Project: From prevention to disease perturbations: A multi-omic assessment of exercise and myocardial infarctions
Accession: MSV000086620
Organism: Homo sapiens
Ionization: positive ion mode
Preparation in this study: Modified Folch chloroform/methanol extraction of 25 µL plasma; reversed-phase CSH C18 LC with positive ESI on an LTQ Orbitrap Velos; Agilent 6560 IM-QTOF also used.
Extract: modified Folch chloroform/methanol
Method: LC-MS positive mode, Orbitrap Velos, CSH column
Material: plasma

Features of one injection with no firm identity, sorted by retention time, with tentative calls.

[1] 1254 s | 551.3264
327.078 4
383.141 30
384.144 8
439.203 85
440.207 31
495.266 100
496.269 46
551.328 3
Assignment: Ion C34H48O4P+, likely [M+H]+ of C34H47O4P; structure open.
Assigned peaks: m/z 327.078 C18H16O4P+; m/z 383.141 C22H24O4P+ (loss of C12H24); m/z 439.203 C26H32O4P+ (loss of C8H16); m/z 495.266 C30H40O4P+ (loss of C4H8); m/z 551.328 C34H48O4P+ (precursor)
Candidates for C34H47O4P [M+H]+, with the chance of each: 28% bis(2,4-ditert-butylphenyl) phenyl phosphate, CC(C)(C)c1ccc(OP(=O)(Oc2ccccc2)Oc2ccc(C(C)(C)C)cc2C(C)(C)C)c(C(C)(C)C)c1; 3% CC(C)(C)c1ccc(OP(=O)(Oc2ccc(C(C)(C)C)cc2)Oc2ccc(C(C)(C)C)cc2C(C)(C)C)cc1 (in silico); 69% not listed

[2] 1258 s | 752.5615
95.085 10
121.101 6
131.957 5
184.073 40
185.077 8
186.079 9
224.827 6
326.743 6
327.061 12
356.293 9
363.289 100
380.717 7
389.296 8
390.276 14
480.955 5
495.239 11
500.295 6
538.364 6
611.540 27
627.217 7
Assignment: Fragments with one fitting formula: 121.101 C9H13+, 95.085 C7H11+.

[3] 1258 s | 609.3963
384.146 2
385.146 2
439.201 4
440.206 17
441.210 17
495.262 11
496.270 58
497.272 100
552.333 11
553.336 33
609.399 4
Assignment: Best ion formula, uncertain: C38H56O4P+. The selected precursor is its M+2 isotope peak.

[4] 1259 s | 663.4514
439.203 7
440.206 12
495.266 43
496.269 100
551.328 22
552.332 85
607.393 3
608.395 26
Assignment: Likely Tris(2,4-di-tert-butylphenyl)phosphate, CC(C)(C)c1ccc(OP(=O)(Oc2ccc(C(C)(C)C)cc2C(C)(C)C)Oc2ccc(C(C)(C)C)cc2C(C)(C)C)c(C(C)(C)C)c1 (C42H63O4P, [M+H]+).

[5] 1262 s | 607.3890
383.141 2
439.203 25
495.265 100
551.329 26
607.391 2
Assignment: Ion C38H56O4P+, likely [M+H]+ of C38H55O4P; structure open. Class: Organic phosphoric acids and derivatives.
Assigned peaks: m/z 439.203 C26H32O4P+ (loss of C12H24); m/z 495.265 C30H40O4P+ (loss of C8H16); m/z 551.329 C34H48O4P+ (loss of C4H8); m/z 607.391 C38H56O4P+ (precursor)
Candidates for C38H55O4P [M+H]+, with the chance of each: 16% CC(C)(C)c1ccc(OP(=O)(Oc2ccc(C(C)(C)C)cc2C(C)(C)C)Oc2ccc(C(C)(C)C)cc2C(C)(C)C)cc1 (in silico); 4% (2-tert-butylphenyl) bis(2,4-ditert-butylphenyl) phosphate, CC(C)(C)c1ccc(OP(=O)(Oc2ccccc2C(C)(C)C)Oc2ccc(C(C)(C)C)cc2C(C)(C)C)c(C(C)(C)C)c1; 80% not listed

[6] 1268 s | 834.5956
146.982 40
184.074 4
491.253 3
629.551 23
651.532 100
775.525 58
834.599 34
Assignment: Best ion formula, uncertain: C46H86NNaO8P+.
Assigned peaks: m/z 146.982 C2H5NaO4P+; m/z 629.551 C41H73O4+; m/z 775.525 C43H77NaO8P+ (loss of C3H9N); m/z 834.599 C46H86NNaO8P+ (precursor)

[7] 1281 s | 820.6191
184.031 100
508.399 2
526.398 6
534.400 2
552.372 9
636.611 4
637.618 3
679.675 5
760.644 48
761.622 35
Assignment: Best ion formula, uncertain: C48H87NO7P+.
Assigned peaks: m/z 761.622 C47H86O5P+ (loss of CHNO2)

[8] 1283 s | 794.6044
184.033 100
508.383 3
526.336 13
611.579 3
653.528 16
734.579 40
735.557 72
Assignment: Best ion formula, uncertain: C46H85NO7P+. A better scan would help confirm this.

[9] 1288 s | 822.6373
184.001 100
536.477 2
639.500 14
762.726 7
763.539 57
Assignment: Likely the lipid PC O-40:5 (C48H88NO7P, [M+H]+). A better scan would help confirm this.
Assigned peaks: m/z 184.001 C3H7NO6P+; m/z 639.500 C37H70NO5P+•

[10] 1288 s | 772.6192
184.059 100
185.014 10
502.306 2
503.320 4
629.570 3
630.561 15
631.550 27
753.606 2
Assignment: Ion formula C44H87NO7P+; adduct and structure open. A better scan would help confirm this.

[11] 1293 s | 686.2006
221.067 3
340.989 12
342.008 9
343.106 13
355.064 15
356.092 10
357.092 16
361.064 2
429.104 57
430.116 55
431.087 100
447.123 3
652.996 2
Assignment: Likely siloxane background ion. A better scan would help confirm this.

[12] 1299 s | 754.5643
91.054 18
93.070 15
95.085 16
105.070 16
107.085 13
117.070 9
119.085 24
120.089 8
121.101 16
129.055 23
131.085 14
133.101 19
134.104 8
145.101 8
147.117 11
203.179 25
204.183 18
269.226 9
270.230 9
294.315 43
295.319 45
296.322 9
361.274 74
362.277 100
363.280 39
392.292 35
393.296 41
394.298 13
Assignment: Fragments with one fitting formula: 147.117 C11H15+, 145.101 C11H13+, 133.101 C10H13+, 131.085 C10H11+, 129.055 C6H9O3+, 121.101 C9H13+, 119.085 C9H11+, 117.070 C9H9+, 107.085 C8H11+, 105.070 C8H9+, 95.085 C7H11+, 93.070 C7H9+, 91.054 C7H7+.

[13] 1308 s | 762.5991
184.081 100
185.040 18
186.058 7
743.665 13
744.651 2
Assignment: Ion formula C42H85NO8P+; adduct and structure open.

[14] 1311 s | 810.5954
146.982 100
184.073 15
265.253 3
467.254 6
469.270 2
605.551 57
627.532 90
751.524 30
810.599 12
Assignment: Ion formula C44H86NNaO8P+; adduct and structure open. A better scan would help confirm this.
Assigned peaks: m/z 146.982 C2H5NaO4P+; m/z 467.254 C23H41NaO6P+; m/z 605.551 C39H73O4+; m/z 751.524 C41H77NaO8P+ (loss of C3H9N); m/z 810.599 C44H86NNaO8P+ (precursor)

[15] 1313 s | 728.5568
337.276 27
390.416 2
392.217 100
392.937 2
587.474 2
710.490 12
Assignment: Best ion formula, uncertain: C41H79NO7P+. A better scan would help confirm this.

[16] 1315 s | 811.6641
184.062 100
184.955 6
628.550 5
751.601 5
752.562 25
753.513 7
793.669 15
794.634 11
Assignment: Best ion formula, uncertain: C47H92N2O6P+. A better scan would help confirm this.

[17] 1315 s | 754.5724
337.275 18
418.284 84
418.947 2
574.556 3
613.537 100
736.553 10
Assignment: Best ion formula, uncertain: C43H81NO7P+.

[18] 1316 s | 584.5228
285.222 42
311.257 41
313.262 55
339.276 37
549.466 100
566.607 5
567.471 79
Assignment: Best ion formula, uncertain: C35H70NO5+. Some main peaks are unassigned, so the spectrum may be mixed.

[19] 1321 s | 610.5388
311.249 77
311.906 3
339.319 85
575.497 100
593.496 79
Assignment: Best ion formula, uncertain: C37H72NO5+.
